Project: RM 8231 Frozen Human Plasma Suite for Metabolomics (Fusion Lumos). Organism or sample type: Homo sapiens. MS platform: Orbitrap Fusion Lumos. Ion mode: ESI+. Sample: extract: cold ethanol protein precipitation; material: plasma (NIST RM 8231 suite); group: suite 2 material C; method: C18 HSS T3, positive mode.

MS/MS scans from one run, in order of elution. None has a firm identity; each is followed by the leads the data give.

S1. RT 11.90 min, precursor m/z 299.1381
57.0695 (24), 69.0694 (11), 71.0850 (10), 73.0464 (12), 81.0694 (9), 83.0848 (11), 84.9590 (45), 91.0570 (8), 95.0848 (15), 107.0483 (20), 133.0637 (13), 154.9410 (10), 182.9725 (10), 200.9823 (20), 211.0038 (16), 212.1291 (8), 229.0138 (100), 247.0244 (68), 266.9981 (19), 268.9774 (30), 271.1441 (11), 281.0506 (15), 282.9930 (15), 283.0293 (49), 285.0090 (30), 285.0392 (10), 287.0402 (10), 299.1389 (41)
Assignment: Tentative composition C17H19N2O3+. The call may need more than this one scan. Much of the strong signal is not assigned to this ion.

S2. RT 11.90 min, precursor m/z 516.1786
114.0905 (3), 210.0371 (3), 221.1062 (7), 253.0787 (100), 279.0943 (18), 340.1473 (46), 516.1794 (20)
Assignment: Ion C25H30N3O7S+, likely [M+H]+ of C25H29N3O7S; structure open.

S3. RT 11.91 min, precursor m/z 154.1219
55.0539 (3, C4H7+ (C5H9NO lost)), 59.9400 (3), 60.0439 (2, C2H6NO+ (C7H10 lost)), 67.0537 (11, C5H7+ (C4H9NO lost)), 68.0489 (3, C4H6N+ (C5H10O lost)), 69.0694 (3, C5H9+ (C4H7NO lost)), 70.0646 (2, C4H8N+ (C5H8O lost)), 72.0439 (2, C3H6NO+ (C6H10 lost)), 79.0537 (2, C6H7+ (C3H9NO lost)), 80.0488 (4, C5H6N+ (C4H10O lost)), 82.0645 (2, C5H8N+ (C4H8O lost)), 83.0488 (2, C5H7O+ (C4H9N lost)), 83.0723 (3), 91.0536 (2, C7H7+ (C2H9NO lost)), 93.0691 (3, C7H9+ (C2H7NO lost)), 94.0645 (3, C6H8N+ (C3H8O lost)), 95.0849 (29, C7H11+ (C2H5NO lost)), 98.9837 (2), 98.9990 (2), 108.0801 (6, C7H10N+ (C2H6O lost)), 109.1004 (2, C8H13+ (CH3NO lost)), 110.0593 (2, C6H8NO+ (C3H8 lost)), 112.0747 (2, C6H10NO+ (C3H6 lost)), 122.0594 (3), 126.0545 (2), 126.0907 (3, C7H12NO+ (C2H4 lost)), 136.0750 (2), 154.1220 (100, C9H16NO+ (precursor))
Assignment: Ion C9H16NO+, likely [M+H]+ of C9H15NO; structure open. Estimated probability 0.76.
Candidates, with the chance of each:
- gabapentin, NCC1(CC(=O)O)CCCCC1 as [M+H-H2O]+: 0.09
- Gabapentin-lactam, O=C1CC2(CCCCC2)CN1 as [M+H]+: 0.06
- not listed: 0.85

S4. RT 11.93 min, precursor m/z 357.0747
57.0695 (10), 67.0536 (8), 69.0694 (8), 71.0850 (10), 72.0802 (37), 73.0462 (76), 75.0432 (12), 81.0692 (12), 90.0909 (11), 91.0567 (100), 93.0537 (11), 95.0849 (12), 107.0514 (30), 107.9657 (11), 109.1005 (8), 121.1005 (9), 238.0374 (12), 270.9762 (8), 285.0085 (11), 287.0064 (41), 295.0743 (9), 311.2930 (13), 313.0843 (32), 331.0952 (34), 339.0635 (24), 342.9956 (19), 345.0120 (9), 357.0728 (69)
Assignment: Mass differences fit H2O to 339.0635, CO2 to 313.0843. By mass alone: 121.1005 C9H13+, 109.1005 C8H13+, 95.0849 C7H11+, 93.0537 C3H9O3+, 90.0909 C4H12NO+, 81.0692 C6H9+, 75.0432 C3H7O2+, 72.0802 C4H10N+, 71.0850 C5H11+, 69.0694 C5H9+, 67.0536 C5H7+, 57.0695 C4H9+.

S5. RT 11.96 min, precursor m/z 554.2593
70.0645 (100, C4H8N+), 107.9659 (4), 120.0800 (15, C8H10N+), 139.0861 (4), 157.0963 (18, C7H13N2O2+), 166.0846 (4, C9H12NO2+), 167.0813 (3), 177.1013 (26, C10H13N2O+), 185.0912 (15, C8H13N2O3+), 205.0959 (12, C11H13N2O2+), 261.1218 (4), 263.1063 (5), 263.1381 (99, C14H19N2O3+), 292.1276 (5, C14H18N3O4+), 332.1595 (7), 350.1704 (11)
Assignment: [M+H]+ of C28H35N5O7; probably NCC(=O)NC(Cc1ccccc1)C(=O)NC(CO)C(=O)N1CCCC1C(=O)NC(Cc1ccccc1)C(=O)O or a near isomer. Class: Polypeptides. Estimated probability 0.75.
Candidates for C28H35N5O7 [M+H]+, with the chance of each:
- NCC(=O)NC(Cc1ccccc1)C(=O)NC(CO)C(=O)N1CCCC1C(=O)NC(Cc1ccccc1)C(=O)O: 0.75
- not listed: 0.25

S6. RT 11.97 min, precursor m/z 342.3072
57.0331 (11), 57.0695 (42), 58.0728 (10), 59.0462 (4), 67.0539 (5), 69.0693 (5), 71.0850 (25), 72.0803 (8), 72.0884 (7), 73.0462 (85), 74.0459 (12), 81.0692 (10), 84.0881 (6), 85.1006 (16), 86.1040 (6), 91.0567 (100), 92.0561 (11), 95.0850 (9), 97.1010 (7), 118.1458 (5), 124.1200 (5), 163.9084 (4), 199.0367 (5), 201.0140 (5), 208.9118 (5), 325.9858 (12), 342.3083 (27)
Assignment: Ion formula C21H41O3+; adduct and structure open. The selected precursor is its M+1 isotope peak.

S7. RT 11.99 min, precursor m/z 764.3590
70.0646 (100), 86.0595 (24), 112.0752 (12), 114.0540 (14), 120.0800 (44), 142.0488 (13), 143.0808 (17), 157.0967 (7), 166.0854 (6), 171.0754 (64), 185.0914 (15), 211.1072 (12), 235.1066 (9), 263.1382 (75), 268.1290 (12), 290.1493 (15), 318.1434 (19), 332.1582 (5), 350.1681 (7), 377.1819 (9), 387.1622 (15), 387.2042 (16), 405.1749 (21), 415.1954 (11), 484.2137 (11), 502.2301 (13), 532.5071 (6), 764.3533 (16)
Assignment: By mass alone: 171.0754 C7H11N2O3+, 166.0854 C9H12NO2+, 143.0808 C6H11N2O2+, 142.0488 C6H8NO3+, 120.0800 C8H10N+, 114.0540 C5H8NO2+, 112.0752 C6H10NO+, 86.0595 C4H8NO+, 70.0646 C4H8N+. Commonly read as 120.0800 (phenylalanine immonium), 70.0646 (proline immonium), though other structures fit.

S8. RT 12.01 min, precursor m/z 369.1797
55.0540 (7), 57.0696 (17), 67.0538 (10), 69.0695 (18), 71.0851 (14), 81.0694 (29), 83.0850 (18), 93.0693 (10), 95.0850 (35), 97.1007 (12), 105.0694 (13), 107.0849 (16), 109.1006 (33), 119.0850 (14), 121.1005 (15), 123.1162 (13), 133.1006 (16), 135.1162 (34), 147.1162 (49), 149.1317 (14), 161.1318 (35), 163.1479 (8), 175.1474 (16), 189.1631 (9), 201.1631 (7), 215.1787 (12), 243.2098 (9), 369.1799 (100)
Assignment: By mass alone: 161.1318 C12H17+, 149.1317 C11H17+, 147.1162 C11H15+, 135.1162 C10H15+, 133.1006 C10H13+, 123.1162 C9H15+, 121.1005 C9H13+, 119.0850 C9H11+, 109.1006 C8H13+, 107.0849 C8H11+, 105.0694 C8H9+, 97.1007 C7H13+, 95.0850 C7H11+, 93.0693 C7H9+, 83.0850 C6H11+, 81.0694 C6H9+, 71.0851 C5H11+, 69.0695 C5H9+, 67.0538 C5H7+, 57.0696 C4H9+, 55.0540 C4H7+.

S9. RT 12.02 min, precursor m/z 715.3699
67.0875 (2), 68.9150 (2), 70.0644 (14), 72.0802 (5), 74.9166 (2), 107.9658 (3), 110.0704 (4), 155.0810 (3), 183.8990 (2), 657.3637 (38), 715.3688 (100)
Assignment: By mass alone: 110.0704 C5H8N3+, 72.0802 C4H10N+, 70.0644 C4H8N+. Commonly read as 70.0644 (proline immonium), though other structures fit.

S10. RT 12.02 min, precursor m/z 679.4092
87.0433 (17, C4H7O2+), 89.0590 (100, C4H9O2+), 107.9660 (5), 133.0851 (41, C6H13O3+), 177.1112 (5, C8H17O4+)
Assignment: Likely HO-PEG15-OH, OCCOCCOCCOCCOCCOCCOCCOCCOCCOCCOCCOCCOCCOCCOCCO (C30H62O16, [M+H]+). Class: Organooxygen compounds. Estimated probability 0.86.
Candidates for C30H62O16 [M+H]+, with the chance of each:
- HO-PEG15-OH, OCCOCCOCCOCCOCCOCCOCCOCCOCCOCCOCCOCCOCCOCCOCCO: 0.86
- not listed: 0.14

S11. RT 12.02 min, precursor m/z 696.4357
70.0648 (4), 87.0434 (13, C4H7O2+), 89.0590 (100, C4H9O2+), 107.9660 (6), 131.0695 (4, C6H11O3+), 133.0851 (46, C6H13O3+), 177.1114 (12, C8H17O4+)
Assignment: Likely HO-PEG15-OH, OCCOCCOCCOCCOCCOCCOCCOCCOCCOCCOCCOCCOCCOCCOCCO (C30H62O16, [M+NH4]+). Class: Organooxygen compounds. Estimated probability 0.89.
Candidates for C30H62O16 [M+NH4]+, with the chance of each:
- HO-PEG15-OH, OCCOCCOCCOCCOCCOCCOCCOCCOCCOCCOCCOCCOCCOCCOCCO: 0.89
- not listed: 0.11

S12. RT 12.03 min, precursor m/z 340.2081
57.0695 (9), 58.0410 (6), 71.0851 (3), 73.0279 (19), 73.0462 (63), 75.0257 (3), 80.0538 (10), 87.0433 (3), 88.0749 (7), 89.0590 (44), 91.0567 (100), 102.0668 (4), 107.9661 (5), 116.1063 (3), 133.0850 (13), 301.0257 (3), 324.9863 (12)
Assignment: By mass alone: 133.0850 C6H13O3+, 89.0590 C4H9O2+, 88.0749 C4H10NO+, 73.0279 C3H5O2+, 57.0695 C4H9+. Commonly read as 89.0590 (polyethylene glycol unit), though other structures fit.

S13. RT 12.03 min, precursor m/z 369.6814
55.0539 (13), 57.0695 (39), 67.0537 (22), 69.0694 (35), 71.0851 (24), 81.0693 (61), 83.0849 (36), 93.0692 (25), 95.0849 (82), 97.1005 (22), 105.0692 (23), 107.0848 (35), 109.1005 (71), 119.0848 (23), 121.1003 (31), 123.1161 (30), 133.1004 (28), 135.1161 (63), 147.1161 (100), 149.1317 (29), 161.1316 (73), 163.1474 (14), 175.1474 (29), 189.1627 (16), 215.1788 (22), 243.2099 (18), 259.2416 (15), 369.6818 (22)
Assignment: By mass alone: 163.1474 C12H19+, 161.1316 C12H17+, 149.1317 C11H17+, 147.1161 C11H15+, 135.1161 C10H15+, 133.1004 C10H13+, 123.1161 C9H15+, 121.1003 C9H13+, 119.0848 C9H11+, 109.1005 C8H13+, 107.0848 C8H11+, 105.0692 C8H9+, 97.1005 C7H13+, 95.0849 C7H11+, 93.0692 C7H9+, 83.0849 C6H11+, 81.0693 C6H9+, 71.0851 C5H11+, 69.0694 C5H9+, 67.0537 C5H7+, 57.0695 C4H9+, 55.0539 C4H7+.

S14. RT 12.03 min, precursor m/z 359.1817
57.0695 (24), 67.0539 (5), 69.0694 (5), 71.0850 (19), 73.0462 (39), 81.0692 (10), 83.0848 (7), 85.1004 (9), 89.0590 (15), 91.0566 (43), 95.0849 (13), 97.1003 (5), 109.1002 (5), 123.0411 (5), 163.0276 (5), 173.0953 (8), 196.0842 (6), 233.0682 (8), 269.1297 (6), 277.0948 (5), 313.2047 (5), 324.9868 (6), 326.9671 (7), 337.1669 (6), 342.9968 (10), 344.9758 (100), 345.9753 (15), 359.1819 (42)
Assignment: By mass alone: 97.1003 C7H13+, 95.0849 C7H11+, 89.0590 C4H9O2+, 85.1004 C6H13+, 83.0848 C6H11+, 81.0692 C6H9+, 71.0850 C5H11+, 69.0694 C5H9+, 67.0539 C5H7+, 57.0695 C4H9+. Commonly read as 89.0590 (polyethylene glycol unit), though other structures fit.

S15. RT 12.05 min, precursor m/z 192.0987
51.9395 (4), 55.9341 (8), 58.9945 (4), 65.0383 (4, C5H5+), 79.0536 (5, C6H7+), 91.0535 (4), 93.0326 (3), 103.0531 (6, C8H7+ (C3H7NO2 lost)), 105.0690 (6, C8H9+ (C3H5NO2 lost)), 107.0485 (6, C7H7O+ (C4H7NO lost)), 117.0695 (4), 118.0640 (6, C8H8N+ (C3H6O2 lost)), 118.0729 (9), 132.0435 (65, C8H6NO+ (C3H8O lost)), 133.0515 (4), 134.0958 (4), 144.0795 (5, C10H10N+ (CH4O2 lost)), 146.0590 (84, C9H8NO+ (C2H6O lost)), 146.0954 (15, C10H12N+ (CH2O2 lost)), 148.0756 (5, C9H10NO+ (C2H4O lost)), 164.0695 (9, C9H10NO2+ (C2H4 lost)), 164.1051 (4, C10H14NO+ (CO lost)), 174.0539 (100), 192.1002 (11, C11H14NO2+ (precursor))
Assignment: Tentative composition C11H14NO2+. Estimated probability 0.85.

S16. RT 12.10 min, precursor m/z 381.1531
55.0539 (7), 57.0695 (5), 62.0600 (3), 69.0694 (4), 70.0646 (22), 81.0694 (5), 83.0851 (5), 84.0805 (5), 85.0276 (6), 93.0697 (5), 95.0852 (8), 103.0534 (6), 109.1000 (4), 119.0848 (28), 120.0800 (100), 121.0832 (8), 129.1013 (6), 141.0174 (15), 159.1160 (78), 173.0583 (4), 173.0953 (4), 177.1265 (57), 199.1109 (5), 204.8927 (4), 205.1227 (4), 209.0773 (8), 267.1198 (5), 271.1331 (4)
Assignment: By mass alone: 159.1160 C12H15+, 141.0174 C6H5O4+, 129.1013 C6H13N2O+, 120.0800 C8H10N+, 119.0848 C9H11+, 103.0534 C8H7+, 95.0852 C7H11+, 85.0276 C4H5O2+, 83.0851 C6H11+, 81.0694 C6H9+, 70.0646 C4H8N+, 55.0539 C4H7+. Commonly read as 120.0800 (phenylalanine immonium), 70.0646 (proline immonium), though other structures fit.

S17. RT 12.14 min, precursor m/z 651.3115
70.0646 (100, C4H8N+), 73.0462 (4), 91.0564 (4), 110.0709 (4), 120.0800 (38, C8H10N+), 127.0859 (12, C6H11N2O+), 155.0807 (60, C7H11N2O2+), 157.0963 (13, C7H13N2O2+), 164.9197 (4), 177.1016 (3), 185.0913 (10, C8H13N2O3+), 235.1078 (4), 242.1126 (4), 263.1379 (56, C14H19N2O3+), 274.1524 (4, C15H20N3O2+), 292.1279 (6, C14H18N3O4+), 302.1485 (18, C16H20N3O3+), 350.1709 (11), 361.1874 (9), 363.0905 (3), 371.1695 (14, C19H23N4O4+), 389.1808 (19), 651.3041 (7, C33H43N6O8+ (precursor))
Assignment: [M+H]+ of C33H42N6O8; probably O=C(CNC(=O)C1CCCN1)NC(Cc1ccccc1)C(=O)NC(CO)C(=O)N1CCCC1C(=O)NC(Cc1ccccc1)C(=O)O or a near isomer. Class: Polypeptides. Estimated probability 0.73.
Candidates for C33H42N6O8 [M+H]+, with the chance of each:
- O=C(CNC(=O)C1CCCN1)NC(Cc1ccccc1)C(=O)NC(CO)C(=O)N1CCCC1C(=O)NC(Cc1ccccc1)C(=O)O: 0.73
- not listed: 0.27

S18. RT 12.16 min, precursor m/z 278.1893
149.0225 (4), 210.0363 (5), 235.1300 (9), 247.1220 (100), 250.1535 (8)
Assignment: Ion formula C20H24N+; adduct and structure open. A better scan would help confirm this. Much of the strong signal is not assigned to this ion.

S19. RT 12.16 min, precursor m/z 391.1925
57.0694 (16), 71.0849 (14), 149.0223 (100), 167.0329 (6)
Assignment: By mass alone: 71.0849 C5H11+, 57.0694 C4H9+.
